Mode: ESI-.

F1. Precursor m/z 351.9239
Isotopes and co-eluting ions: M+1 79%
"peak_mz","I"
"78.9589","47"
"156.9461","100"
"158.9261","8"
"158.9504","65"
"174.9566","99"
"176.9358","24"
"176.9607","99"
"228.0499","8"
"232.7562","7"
Likely inorganic or metal-containing ion. (p = 0.80). Elutes at 1133 s. CE 40.

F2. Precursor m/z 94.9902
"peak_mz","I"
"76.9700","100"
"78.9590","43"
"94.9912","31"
Tentative composition CH4O3P-. Some main peaks are unassigned, so the spectrum may be mixed. The spectrum may be mixed. Elutes at 1134 s. CE 40.

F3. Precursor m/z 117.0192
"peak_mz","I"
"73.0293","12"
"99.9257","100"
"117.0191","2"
The ion is C4H5O4-. The spectrum may be mixed. Elutes at 1134 s. CE 40.

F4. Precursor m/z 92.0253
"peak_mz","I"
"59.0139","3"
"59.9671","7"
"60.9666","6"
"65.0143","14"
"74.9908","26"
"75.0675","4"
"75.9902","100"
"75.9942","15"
Tentative composition C4H2N3-. Possibly formed in the source. Some main peaks are unassigned, so the spectrum may be mixed. The spectrum may be mixed. Elutes at 1134 s. CE 40.

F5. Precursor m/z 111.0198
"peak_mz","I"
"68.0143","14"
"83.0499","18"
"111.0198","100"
Ion C4H3N2O2-, likely [M-H]- of C4H4N2O2; structure open. Elutes at 1134 s. CE 40.

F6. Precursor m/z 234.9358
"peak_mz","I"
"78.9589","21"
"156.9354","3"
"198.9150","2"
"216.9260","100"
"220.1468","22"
Likely inorganic or metal-containing ion. (p = 0.80). Elutes at 1135 s. CE 40.

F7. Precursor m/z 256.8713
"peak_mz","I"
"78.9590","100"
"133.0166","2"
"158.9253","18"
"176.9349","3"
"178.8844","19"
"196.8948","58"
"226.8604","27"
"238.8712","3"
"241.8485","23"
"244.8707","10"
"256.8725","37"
Likely inorganic or metal-containing ion. (p = 0.80). Elutes at 1135 s. CE 40.

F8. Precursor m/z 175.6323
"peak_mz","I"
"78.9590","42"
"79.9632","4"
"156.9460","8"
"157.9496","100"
Likely inorganic or metal-containing ion. (p = 0.80) The spectrum may be mixed. Elutes at 1135 s. CE 40.

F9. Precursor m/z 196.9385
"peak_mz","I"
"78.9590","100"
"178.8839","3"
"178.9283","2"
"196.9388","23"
Likely Medronic acid, O=P(O)(O)CP(=O)(O)O (CH6O6P2, [M+Na-2H]-). Class: Organic phosphonic acids and derivatives. Another ion of the same compound would help confirm this. (p = 0.76). Elutes at 1136 s. CE 40.

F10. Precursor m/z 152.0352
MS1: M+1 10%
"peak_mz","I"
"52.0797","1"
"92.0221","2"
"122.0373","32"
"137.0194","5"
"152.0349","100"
Ion C7H6NO3-, likely [M-H]- of C7H7NO3; structure open. Elutes at 1136 s. CE 40.

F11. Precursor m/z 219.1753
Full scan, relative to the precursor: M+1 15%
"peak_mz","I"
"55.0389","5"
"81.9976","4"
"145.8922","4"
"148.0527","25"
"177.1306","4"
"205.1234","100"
Tentative composition C15H23O-. Some main peaks are unassigned, so the spectrum may be mixed. Elutes at 1136 s. CE 40.

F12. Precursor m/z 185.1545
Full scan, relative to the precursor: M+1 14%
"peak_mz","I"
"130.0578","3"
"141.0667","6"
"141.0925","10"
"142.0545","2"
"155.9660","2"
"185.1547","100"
Ion C11H21O2-, likely [M-H]- of C11H22O2; structure open. Elutes at 1136 s. CE 40.

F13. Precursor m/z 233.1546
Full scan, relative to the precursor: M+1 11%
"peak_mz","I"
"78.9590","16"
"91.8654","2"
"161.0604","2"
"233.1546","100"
The ion is C15H21O2-. A better scan would help confirm this. Elutes at 1136 s. CE 40.

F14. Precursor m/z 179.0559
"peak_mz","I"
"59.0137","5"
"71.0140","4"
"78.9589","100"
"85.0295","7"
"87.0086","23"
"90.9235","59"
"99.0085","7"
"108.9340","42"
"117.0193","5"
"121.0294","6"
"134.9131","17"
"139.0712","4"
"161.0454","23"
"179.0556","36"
Peaks explained: 161.0454 C6H9O5-, 99.0085 C4H3O3-, 87.0086 C3H3O3-, 85.0295 C4H5O2-. The ion is C6H11O6-. Some main peaks are unassigned, so the spectrum may be mixed. Elutes at 1136 s. CE 40.

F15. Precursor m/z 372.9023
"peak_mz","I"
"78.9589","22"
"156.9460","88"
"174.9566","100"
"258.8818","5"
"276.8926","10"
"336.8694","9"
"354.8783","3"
Likely inorganic or metal-containing ion. (p = 0.80). Elutes at 1137 s. CE 40.

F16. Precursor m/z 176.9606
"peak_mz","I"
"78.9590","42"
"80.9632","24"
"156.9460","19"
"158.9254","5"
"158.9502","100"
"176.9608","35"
Likely inorganic or metal-containing ion. (p = 0.80). Elutes at 1137 s. CE 40.

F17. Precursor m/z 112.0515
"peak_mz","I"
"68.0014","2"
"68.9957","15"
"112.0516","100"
Tentative composition C4H6N3O-. Elutes at 1137 s. CE 40.

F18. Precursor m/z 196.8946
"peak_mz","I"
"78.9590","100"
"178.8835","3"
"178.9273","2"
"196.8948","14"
Likely inorganic or metal-containing ion. (p = 0.80) The spectrum may be mixed. Elutes at 1137 s. CE 40.

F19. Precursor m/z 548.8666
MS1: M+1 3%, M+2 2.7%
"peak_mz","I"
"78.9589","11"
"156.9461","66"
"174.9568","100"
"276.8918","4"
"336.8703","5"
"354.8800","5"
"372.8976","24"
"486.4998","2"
Likely inorganic or metal-containing ion. (p = 0.80). Elutes at 1137 s. CE 40.

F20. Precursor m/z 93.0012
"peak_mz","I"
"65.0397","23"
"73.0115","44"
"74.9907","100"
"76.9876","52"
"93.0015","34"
Tentative composition C2H5O2S-. Another ion of the same compound would help confirm this. The spectrum may be mixed. Elutes at 1137 s. CE 40.

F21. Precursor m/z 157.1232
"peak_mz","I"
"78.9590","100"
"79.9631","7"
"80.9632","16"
Tentative composition C9H17O2-. Some main peaks are unassigned, so the spectrum may be mixed. The spectrum may be mixed. Elutes at 1138 s. CE 40.

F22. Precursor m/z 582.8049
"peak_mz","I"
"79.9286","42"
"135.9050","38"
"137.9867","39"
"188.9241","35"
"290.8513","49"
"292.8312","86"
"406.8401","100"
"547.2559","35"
Likely inorganic or metal-containing ion. (p = 0.65). Elutes at 1138 s. CE 40.

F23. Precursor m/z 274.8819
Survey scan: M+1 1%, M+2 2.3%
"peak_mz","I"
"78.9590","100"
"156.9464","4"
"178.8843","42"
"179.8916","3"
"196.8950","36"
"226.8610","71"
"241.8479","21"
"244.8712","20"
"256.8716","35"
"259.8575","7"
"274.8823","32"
Likely inorganic or metal-containing ion. (p = 0.80). Elutes at 1138 s. CE 40.

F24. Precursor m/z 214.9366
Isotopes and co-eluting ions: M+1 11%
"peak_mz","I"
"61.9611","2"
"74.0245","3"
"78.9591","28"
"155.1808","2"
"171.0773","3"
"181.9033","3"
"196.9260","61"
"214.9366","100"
Likely inorganic or metal-containing ion. (p = 0.80). Elutes at 1138 s. CE 40.

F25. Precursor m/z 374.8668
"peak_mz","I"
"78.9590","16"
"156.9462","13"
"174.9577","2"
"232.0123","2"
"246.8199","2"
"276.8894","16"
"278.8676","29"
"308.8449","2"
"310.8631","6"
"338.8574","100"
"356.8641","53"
Likely inorganic or metal-containing ion. (p = 0.80) The spectrum may be mixed. Elutes at 1139 s. CE 40.

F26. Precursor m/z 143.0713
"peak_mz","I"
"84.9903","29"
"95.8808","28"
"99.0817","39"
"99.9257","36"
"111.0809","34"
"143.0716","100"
The ion is C7H11O3-. The spectrum may be mixed. Elutes at 1139 s. CE 40.

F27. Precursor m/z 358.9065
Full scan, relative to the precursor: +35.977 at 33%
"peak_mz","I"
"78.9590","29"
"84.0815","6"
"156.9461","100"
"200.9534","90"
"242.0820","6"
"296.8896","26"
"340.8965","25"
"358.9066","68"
Likely inorganic or metal-containing ion. (p = 0.80). Elutes at 1139 s. CE 40.

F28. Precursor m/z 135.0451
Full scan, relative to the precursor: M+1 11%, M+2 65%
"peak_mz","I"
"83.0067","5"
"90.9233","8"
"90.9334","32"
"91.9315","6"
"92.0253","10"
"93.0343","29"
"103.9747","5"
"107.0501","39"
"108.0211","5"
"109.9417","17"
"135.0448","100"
Main product ions: 107.0501 C7H7O-, 93.0343 C6H5O-. Ion C8H7O2-, likely [M-H]- of C8H8O2; structure open. Elutes at 1139 s. CE 40.

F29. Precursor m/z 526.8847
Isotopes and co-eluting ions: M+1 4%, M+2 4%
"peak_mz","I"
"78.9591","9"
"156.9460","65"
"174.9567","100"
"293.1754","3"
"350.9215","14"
Likely inorganic or metal-containing ion. (p = 0.80). Elutes at 1139 s. CE 40.

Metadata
Acquired on: Thermo Q Exactive HF-X Orbitrap
Preparation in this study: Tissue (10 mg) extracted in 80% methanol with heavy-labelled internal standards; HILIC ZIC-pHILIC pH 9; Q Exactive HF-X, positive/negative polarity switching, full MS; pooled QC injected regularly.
Run details: method: data-dependent MS/MS, negative mode; run type: pooled QC; material: Brain; chromatography: HILIC; SeQuant ZIC- pHILIC (150 x 2.1mm,5um)
Project: Balancing brain metabolic states during sickness and recovery sleep
